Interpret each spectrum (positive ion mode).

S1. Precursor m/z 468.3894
MAJOR:
89.0602	133.0860
MINOR:
85.1017 [C6H13+]	90.0635	95.0860 [C7H11+]	97.1016 [C7H13+]	109.1015	117.0912	134.0893	177.1121	257.2474 [C16H33O2+]	283.1749 [C12H27O7+]	451.3631 [C24H51O7+]	452.3665
Assignment: Likely formula C24H50O7 ([M+NH4]+, ion C24H54NO7+). Class: Organooxygen compounds. (p = 0.80). It comes off at 338 s.
Candidates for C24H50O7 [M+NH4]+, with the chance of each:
  Hexaethylene glycol monododecyl ether, CCCCCCCCCCCCOCCOCCOCCOCCOCCOCCO, p=0.38
  CCCCCCCCCCC(C)OCCOCCOCCOCCOCCOCCO (in silico), p=0.05
  not listed, p=0.57

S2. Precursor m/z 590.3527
MAJOR:
95.0860 [C7H11+]	97.1016 [C7H13+]	125.0962 [C8H13O+]	189.1120 [C9H17O4+]	213.1119 [C11H17O4+]	227.1276 [C12H19O4+]	385.2216 [C20H33O7+]	555.3152 [C29H47O10+]
MINOR:
83.0861 [C6H11+]	109.1015 [C8H13+]	228.1310	289.1443 [C17H21O4+]	397.2219 [C21H33O7+]	415.2326 [C21H35O8+]
Assignment: Ion formula probably C29H52NO11+. It comes off at 298 s.

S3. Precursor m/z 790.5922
MAJOR:
89.0602 [C4H9O2+]	133.0860 [C6H13O3+]
MINOR:
85.1017 [C6H13+]	87.0446 [C4H7O2+]	90.0635	95.0859 [C7H11+]	97.1015	107.0858	117.0913 [C6H13O2+]	125.0964	131.0704 [C6H11O3+]	134.0894	177.1121 [C8H17O4+]	315.2890
Assignment: Likely formula C39H80O14 ([M+NH4]+, ion C39H84NO14+). (p = 0.82). It comes off at 338 s.
Candidates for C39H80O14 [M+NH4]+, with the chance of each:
  CCCCCCCCCCCCCOCCOCCOCCOCCOCCOCCOCCOCCOCCOCCOCCOCCOCCO, p=0.45
  CC(C)CCCCCCCCCCOCCOCCOCCOCCOCCOCCOCCOCCOCCOCCOCCOCCOCCO, p=0.05
  not listed, p=0.50

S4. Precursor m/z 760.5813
MAJOR:
89.0603 [C4H9O2+]	133.0860 [C6H13O3+]	177.1121 [C8H17O4+]
MINOR:
81.0705 [C6H9+]	83.0862 [C6H11+]	85.1018 [C6H13+]	87.0446 [C4H7O2+]	90.0636	95.0861 [C7H11+]	107.0857 [C8H11+]	109.1016 [C8H13+]	117.0913 [C6H13O2+]	125.0961 [C8H13O+]	221.1377 [C10H21O5+]
Assignment: Ion formula probably C38H82NO13+. A better scan would help confirm this. (p = 0.62). It comes off at 340 s.
Candidates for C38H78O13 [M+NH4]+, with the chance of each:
  CCCCCCCCCCCCCCOCCOCCOCCOCCOCCOCCOCCOCCOCCOCCOCCOCCO, p=0.21
  not listed, p=0.79

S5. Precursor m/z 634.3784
MAJOR:
97.1017 [C7H13+]	107.0859 [C8H11+]	121.1013 [C9H13+]	125.0963 [C8H13O+]	139.1119 [C9H15O+]	189.1121 [C9H17O4+]	203.1276 [C10H19O4+]	227.1276 [C12H19O4+]	241.1430 [C13H21O4+]	411.2373 [C22H35O7+]	415.2323 [C21H35O8+]	429.2477 [C22H37O8+]	581.3299 [C31H49O10+]	599.3409 [C31H51O11+]
Assignment: Ion formula probably C31H56NO12+. It comes off at 299 s.

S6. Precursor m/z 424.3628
MAJOR:
89.0602	133.0860	407.3362 [C22H47O6+]
MINOR:
81.0704 [C6H9+]	85.0290 [C4H5O2+]	85.1017 [C6H13+]	90.0635	95.0860 [C7H11+]	109.1015 [C8H13+]	177.1122	239.1487 [C10H23O6+]	257.2474	383.1836	408.3401
Assignment: Likely Laureth-5, CCCCCCCCCCCCOCCOCCOCCOCCOCCO or a close isomer (C22H46O6, [M+NH4]+). Class: Organooxygen compounds. (p = 0.71). It comes off at 339 s.
Candidates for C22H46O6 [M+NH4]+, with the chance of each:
  Laureth-5, CCCCCCCCCCCCOCCOCCOCCOCCOCCO, p=0.71
  not listed, p=0.29

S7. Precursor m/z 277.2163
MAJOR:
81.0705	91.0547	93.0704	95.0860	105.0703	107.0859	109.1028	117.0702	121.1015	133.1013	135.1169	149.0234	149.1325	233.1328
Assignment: Fragments with one fitting formula: 149.1325 C11H17+, 135.1169 C10H15+, 133.1013 C10H13+, 121.1015 C9H13+, 117.0702 C9H9+, 107.0859 C8H11+, 105.0703 C8H9+, 95.0860 C7H11+, 93.0704 C7H9+, 91.0547 C7H7+, 81.0705 C6H9+. Commonly read as 91.0547 (benzyl or tropylium), though other structures fit. It comes off at 285 s.

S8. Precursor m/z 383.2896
MAJOR:
84.0449 [C4H6NO+]	129.0660 [C5H9N2O2+]	130.0500 [C5H8NO3+]	147.0764 [C5H11N2O3+]
MINOR:
81.0705 [C6H9+]	83.0609 [C4H7N2+]	85.0289 [C4H5O2+]	95.0860 [C7H11+]	101.0713 [C4H9N2O+]	111.0807 [C7H11O+]	121.1014 [C9H13+]	131.0535	135.1169 [C10H15+]	237.2211 [C16H29O+]
Assignment: A weak lead: FA 16:1 amide of glutamine, C21H38N2O4, [M+H]+. (p = 0.58). It comes off at 313 s.

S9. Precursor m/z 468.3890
MAJOR:
89.0602	133.0860
MINOR:
85.1017 [C6H13+]	90.0635	97.1016	99.1173	117.0912	134.0892	177.1121	257.2473 [C16H33O2+]	283.1748 [C12H27O7+]	451.3628 [C24H51O7+]	452.3663
Assignment: Likely formula C24H50O7 ([M+NH4]+, ion C24H54NO7+). Class: Organooxygen compounds. (p = 0.81). It comes off at 326 s.
Candidates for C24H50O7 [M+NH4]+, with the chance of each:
  Hexaethylene glycol monododecyl ether, CCCCCCCCCCCCOCCOCCOCCOCCOCCOCCO, p=0.38
  CCCCCCCCCCC(C)OCCOCCOCCOCCOCCOCCO (in silico), p=0.05
  not listed, p=0.57

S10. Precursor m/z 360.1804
MAJOR:
106.0503	149.0598 [C9H9O2+]
MINOR:
81.0705 [C6H9+]	88.0398	93.0704	95.0860 [C7H11+]	105.0339 [C7H5O+]	107.0859 [C8H11+]	109.1015 [C8H13+]	121.1014 [C9H13+]	125.0964 [C8H13O+]	133.1010	135.1170	150.0632
Assignment: Ion formula probably C20H26NO5+. A better scan would help confirm this. (p = 0.72). It comes off at 303 s.

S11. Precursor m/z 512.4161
MAJOR:
89.0602 [C4H9O2+]	133.0860 [C6H13O3+]
MINOR:
85.1017 [C6H13+]	87.0446 [C4H7O2+]	90.0635	97.1016 [C7H13+]	117.0912 [C6H13O2+]	134.0893	177.1121 [C8H17O4+]	257.2473 [C16H33O2+]	327.2008 [C14H31O8+]	397.2709	495.3905 [C26H55O8+]	496.3932
Assignment: [M+NH4]+ of C26H54O8; a weak lead is Dodecylheptaglycol, CCCCCCCCCCCCOCCOCCOCCOCCOCCOCCOCCO or something close to it. Class: Organooxygen compounds. (p = 0.68). It comes off at 339 s.
Candidates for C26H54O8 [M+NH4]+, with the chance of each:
  Dodecylheptaglycol, CCCCCCCCCCCCOCCOCCOCCOCCOCCOCCOCCO, p=0.68
  not listed, p=0.32

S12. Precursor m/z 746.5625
MAJOR:
85.1017 [C6H13+]	89.0602 [C4H9O2+]	133.0860 [C6H13O3+]	177.1121 [C8H17O4+]
MINOR:
87.0446 [C4H7O2+]	117.0912 [C6H13O2+]	134.0893	183.2107 [C13H27+]	221.1383 [C10H21O5+]	315.2892 [C19H39O3+]	649.4493	650.4532	729.5361 [C37H77O13+]	746.5617 [precursor]
Assignment: [M+NH4]+ of C37H76O13; a weak lead is CCCCCCCCCCCCCOCCOCCOCCOCCOCCOCCOCCOCCOCCOCCOCCOCCO or something close to it. (p = 0.51). It comes off at 331 s.
Candidates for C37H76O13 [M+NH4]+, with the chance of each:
  CCCCCCCCCCCCCOCCOCCOCCOCCOCCOCCOCCOCCOCCOCCOCCOCCO, p=0.37
  CC(C)CCCCCCCCCCOCCOCCOCCOCCOCCOCCOCCOCCOCCOCCOCCOCCO, p=0.04
  not listed, p=0.59

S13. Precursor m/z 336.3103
MAJOR:
89.0602	133.0860	151.0964 [C6H15O4+]	319.2841 [C18H39O4+]
MINOR:
85.1017 [C6H13+]	90.0635	107.0706 [C4H11O3+]	152.0998	320.2873
Assignment: Likely Triethylene Glycol Monododecyl Ether, CCCCCCCCCCCCOCCOCCOCCO or a close isomer (C18H38O4, [M+NH4]+). Class: Organooxygen compounds. (p = 0.72). It comes off at 319 s.
Candidates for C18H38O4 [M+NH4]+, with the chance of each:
  Triethylene Glycol Monododecyl Ether, CCCCCCCCCCCCOCCOCCOCCO, p=0.72
  2-[2-[2-(10-methylundecoxy)ethoxy]ethoxy]ethanol, CC(C)CCCCCCCCCOCCOCCOCCO, p=0.06
  2-[2-[2-(3-methylundecoxy)ethoxy]ethoxy]ethanol, CCCCCCCCC(C)CCOCCOCCOCCO, p=0.05
  2-[2-[2-(9-methylundecoxy)ethoxy]ethoxy]ethanol, CCC(C)CCCCCCCCOCCOCCOCCO, p=0.04
  2-[2-[2-(5-methylundecoxy)ethoxy]ethoxy]ethanol, CCCCCCC(C)CCCCOCCOCCOCCO, p=0.03
  not listed, p=0.10

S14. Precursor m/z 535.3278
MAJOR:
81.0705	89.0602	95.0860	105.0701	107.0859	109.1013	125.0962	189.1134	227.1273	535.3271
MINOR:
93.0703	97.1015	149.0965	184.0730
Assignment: Fragments with one fitting formula: 149.0965 C10H13O+, 109.1013 C8H13+, 107.0859 C8H11+, 105.0701 C8H9+, 97.1015 C7H13+, 95.0860 C7H11+, 93.0703 C7H9+, 89.0602 C4H9O2+, 81.0705 C6H9+. Commonly read as 89.0602 (polyethylene glycol unit), though other structures fit. It comes off at 292 s.

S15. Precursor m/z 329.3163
MAJOR:
268.2634 [C17H34NO+]	269.2667
MINOR:
81.0705 [C6H9+]	83.0862	93.0703 [C7H9+]	95.0860 [C7H11+]	97.1016 [C7H13+]	106.0502	107.0859	109.1015 [C8H13+]	121.1014 [C9H13+]	135.1168	329.3161 [precursor]
Assignment: [M+H]+ of C19H40N2O2; a weak lead is N,N-dimethyl-3-(tetradecanoylamino)propan-1-amine oxide, CCCCCCCCCCCCCC(=O)NCCC[N+](C)(C)[O-] or something close to it. Class: Fatty Acyls. (p = 0.69). It comes off at 307 s.
Candidates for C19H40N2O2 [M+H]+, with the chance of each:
  N,N-dimethyl-3-(tetradecanoylamino)propan-1-amine oxide, CCCCCCCCCCCCCC(=O)NCCC[N+](C)(C)[O-], p=0.69
  not listed, p=0.31

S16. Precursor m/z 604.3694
MAJOR:
97.1016 [C7H13+]	109.1015 [C8H13+]	125.0963 [C8H13O+]	189.1121 [C9H17O4+]	227.1276 [C12H19O4+]	397.2218 [C21H33O7+]	399.2376 [C21H35O7+]	415.2326 [C21H35O8+]	569.3314 [C30H49O10+]
MINOR:
107.0858 [C8H11+]	228.1309	245.1421 [C15H19NO2+•]	381.2274 [C21H33O6+]	400.2413
Assignment: Ion formula probably C30H54NO11+. It comes off at 306 s.

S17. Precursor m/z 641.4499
MAJOR:
85.1017 [C6H13+]	89.0602 [C4H9O2+]	95.0859 [C7H11+]	133.0860 [C6H13O3+]	137.1324 [C10H17+]	561.3967
MINOR:
81.0704 [C6H9+]	107.0858 [C8H11+]	109.1015 [C8H13+]	155.1429 [C10H19O+]	177.1121 [C8H17O4+]	229.1584 [C16H21O+]	435.3254	623.4305
Assignment: [M+H]+ of C32H64O12; a weak lead is CCCCCCCCCCCC(=O)OCCOCCOCCOCCOCCOCCOCCOCCOCCOCCO or something close to it. A better scan would help confirm this. (p = 0.58). It comes off at 332 s.
Candidates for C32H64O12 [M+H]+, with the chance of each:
  CCCCCCCCCCCC(=O)OCCOCCOCCOCCOCCOCCOCCOCCOCCOCCO, p=0.58
  not listed, p=0.42

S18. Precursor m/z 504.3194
MAJOR:
89.0603 [C4H9O2+]	133.0860 [C6H13O3+]	239.1487 [C10H23O6+]	407.3366 [C22H47O6+]	408.3400
MINOR:
85.1018 [C6H13+]	90.0635	97.1017 [C7H13+]	134.0892	151.0965 [C6H15O4+]	177.1122 [C8H17O4+]	257.2474 [C16H33O2+]	409.3430	424.3626
Assignment: Likely C12-alkyl-5-ethoxy-sulfate, CCCCCCCCCCCCOCCOCCOCCOCCOCCOS(=O)(=O)O or a close isomer (C22H46O9S, [M+NH4]+). Class: Organic sulfuric acids and derivatives. (p = 0.73). It comes off at 326 s.
Candidates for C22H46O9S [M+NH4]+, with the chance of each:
  C12-alkyl-5-ethoxy-sulfate, CCCCCCCCCCCCOCCOCCOCCOCCOCCOS(=O)(=O)O, p=0.73
  not listed, p=0.27

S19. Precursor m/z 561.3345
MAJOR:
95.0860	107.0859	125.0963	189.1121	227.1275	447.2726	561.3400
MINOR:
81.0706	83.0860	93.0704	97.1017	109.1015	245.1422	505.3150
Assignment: Fragments with one fitting formula: 125.0963 C8H13O+, 109.1015 C8H13+, 107.0859 C8H11+, 97.1017 C7H13+, 95.0860 C7H11+, 93.0704 C7H9+, 83.0860 C6H11+, 81.0706 C6H9+. It comes off at 302 s.

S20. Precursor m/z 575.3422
MAJOR:
97.1016 [C7H13+]	107.0859 [C8H11+]	125.0962 [C8H13O+]	189.1121 [C9H17O4+]	227.1276 [C12H19O4+]	245.1381 [C12H21O5+]	369.2269 [C20H33O6+]	387.2376 [C20H35O7+]	415.2325 [C21H35O8+]
MINOR:
83.0861 [C6H11+]	153.0909 [C9H13O2+]	171.1015 [C9H15O3+]	539.3211 [C29H47O9+]	557.3318 [C29H49O10+]
Assignment: Ion formula probably C29H51O11+. It comes off at 287 s.

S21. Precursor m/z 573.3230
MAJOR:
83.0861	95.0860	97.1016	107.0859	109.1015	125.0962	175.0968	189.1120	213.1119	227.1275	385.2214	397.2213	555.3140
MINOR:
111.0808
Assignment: Losses from the precursor: H2O to 555.3140. Fragments with one fitting formula: 111.0808 C7H11O+, 109.1015 C8H13+, 107.0859 C8H11+, 97.1016 C7H13+, 95.0860 C7H11+, 83.0861 C6H11+. It comes off at 299 s.

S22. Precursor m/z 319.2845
MAJOR:
89.0602	151.0965 [C6H15O4+]
MINOR:
81.0705 [C6H9+]	85.1018 [C6H13+]	90.0635	93.0704 [C7H9+]	95.0860 [C7H11+]	99.0810 [C6H11O+]	107.0707 [C4H11O3+]	107.0857	121.1013	133.0860	171.1168	303.2313
Assignment: Likely Triethylene Glycol Monododecyl Ether, CCCCCCCCCCCCOCCOCCOCCO or a close isomer (C18H38O4, [M+H]+). Class: Organooxygen compounds. (p = 0.77). It comes off at 324 s.
Candidates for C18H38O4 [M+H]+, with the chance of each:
  Triethylene Glycol Monododecyl Ether, CCCCCCCCCCCCOCCOCCOCCO, p=0.77
  not listed, p=0.23

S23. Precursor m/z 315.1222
MAJOR:
149.0597 [C9H9O2+]
MINOR:
105.0339 [C7H5O+]	150.0629
Assignment: Likely Diethylene glycol dibenzoate, O=C(OCCOCCOC(=O)c1ccccc1)c1ccccc1 or a close isomer (C18H18O5, [M+H]+). (p = 0.89). It comes off at 303 s.
Candidates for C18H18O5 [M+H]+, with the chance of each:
  Diethylene glycol dibenzoate, O=C(OCCOCCOC(=O)c1ccccc1)c1ccccc1, p=0.42
  not listed, p=0.58

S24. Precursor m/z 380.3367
MAJOR:
89.0602	133.0860	195.1226 [C8H19O5+]	363.3101 [C20H43O5+]
MINOR:
85.1017 [C6H13+]	90.0635	107.0706 [C4H11O3+]	151.0965 [C6H15O4+]	177.1121	196.1261	257.2469	364.3135
Assignment: Likely 3,6,9,12-Tetraoxatetracosan-1-ol, CCCCCCCCCCCCOCCOCCOCCOCCO or a close isomer (C20H42O5, [M+NH4]+). (p = 0.82). It comes off at 334 s.
Candidates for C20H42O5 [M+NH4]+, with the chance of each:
  3,6,9,12-Tetraoxatetracosan-1-ol, CCCCCCCCCCCCOCCOCCOCCOCCO, p=0.82
  2-[2-[2-[2-(3-methylundecoxy)ethoxy]ethoxy]ethoxy]ethanol, CCCCCCCCC(C)CCOCCOCCOCCOCCO, p=0.06
  not listed, p=0.12

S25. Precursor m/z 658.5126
MAJOR:
85.1017 [C6H13+]	89.0602 [C4H9O2+]	133.0860 [C6H13O3+]	177.1120 [C8H17O4+]
MINOR:
87.0446 [C4H7O2+]	97.1016 [C7H13+]	111.1171 [C8H15+]	117.0912 [C6H13O2+]	134.0892	221.1381 [C10H21O5+]	561.3960	641.4847 [C33H69O11+]	642.4884	658.5126 [precursor]
Assignment: [M+NH4]+ of C33H68O11; a weak lead is C13-Alcohol-10-ethoxylate, CCCCCCCCCCCCCOCCOCCOCCOCCOCCOCCOCCOCCOCCOCCO or something close to it. Class: Organooxygen compounds. (p = 0.52). It comes off at 330 s.
Candidates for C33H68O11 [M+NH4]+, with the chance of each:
  C13-Alcohol-10-ethoxylate, CCCCCCCCCCCCCOCCOCCOCCOCCOCCOCCOCCOCCOCCOCCO, p=0.41
  CC(C)CCCCCCCCCCOCCOCCOCCOCCOCCOCCOCCOCCOCCOCCO, p=0.05
  not listed, p=0.54

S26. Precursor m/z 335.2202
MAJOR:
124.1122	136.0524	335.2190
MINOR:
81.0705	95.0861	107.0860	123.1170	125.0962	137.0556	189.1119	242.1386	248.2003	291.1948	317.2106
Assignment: Fragments with one fitting formula: 124.1122 C8H14N+, 123.1170 C9H15+, 107.0860 C8H11+, 95.0861 C7H11+, 81.0705 C6H9+. It comes off at 285 s.

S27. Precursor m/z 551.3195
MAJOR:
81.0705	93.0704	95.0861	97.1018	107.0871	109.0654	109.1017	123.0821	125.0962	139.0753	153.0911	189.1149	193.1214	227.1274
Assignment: Fragments with one fitting formula: 109.1017 C8H13+, 109.0654 C7H9O+, 97.1018 C7H13+, 95.0861 C7H11+, 93.0704 C7H9+, 81.0705 C6H9+. It comes off at 285 s.

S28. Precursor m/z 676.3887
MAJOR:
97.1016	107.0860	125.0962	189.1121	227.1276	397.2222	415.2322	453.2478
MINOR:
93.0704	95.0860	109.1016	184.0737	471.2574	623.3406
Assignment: Formula candidates: C33H58NO13+, score 0.37. Fragments with one fitting formula: 109.1016 C8H13+, 107.0860 C8H11+, 97.1016 C7H13+, 95.0860 C7H11+, 93.0704 C7H9+. It comes off at 296 s.

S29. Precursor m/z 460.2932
MAJOR:
89.0602 [C4H9O2+]	133.0860 [C6H13O3+]	195.1226 [C8H19O5+]	363.3102 [C20H43O5+]	364.3135
MINOR:
85.1017 [C6H13+]	90.0635	107.0706 [C4H11O3+]	151.0964 [C6H15O4+]	177.1120 [C8H17O4+]	196.1259	257.2470 [C16H33O2+]
Assignment: Likely CCCCCCCCCCCCOCCOCCOCCOCCOS(=O)(=O)O or a close isomer (C20H42O8S, [M+NH4]+). Class: Organic sulfuric acids and derivatives. (p = 0.75). It comes off at 319 s.
Candidates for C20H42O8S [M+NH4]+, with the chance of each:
  CCCCCCCCCCCCOCCOCCOCCOCCOS(=O)(=O)O, p=0.75
  not listed, p=0.25

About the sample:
Listed for the study as a whole: Homo sapiens, environmental samples
Acquired on: Orbitrap (Q-Exactive)
Preparation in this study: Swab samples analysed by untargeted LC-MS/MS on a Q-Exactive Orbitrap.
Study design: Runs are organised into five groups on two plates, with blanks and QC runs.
Sample: material: swab
Accession: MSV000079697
